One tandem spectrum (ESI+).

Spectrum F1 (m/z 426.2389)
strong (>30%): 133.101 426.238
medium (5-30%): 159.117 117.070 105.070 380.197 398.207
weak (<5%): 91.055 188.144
Ion formula probably C24H32N3O4+. Elutes at 7.2 min.
Peak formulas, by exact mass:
- m/z 91.055 C7H7+
- m/z 105.070 C8H9+
- m/z 117.070 C9H9+
- m/z 133.101 C10H13+
- m/z 159.117 C12H15+
- m/z 380.197 C22H26N3O3+ (loss of C2H6O)
- m/z 398.207 C22H28N3O4+ (loss of C2H4)
- m/z 426.238 C24H32N3O4+ precursor

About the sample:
Mass spectrometer: Q Exactive Plus
State: NC
Method: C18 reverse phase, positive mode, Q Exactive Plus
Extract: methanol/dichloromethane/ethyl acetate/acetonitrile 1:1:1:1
Material: backyard soil
Setting: city: Rural Hall
Study: Universtiy of Oklahoma USA soils 2019
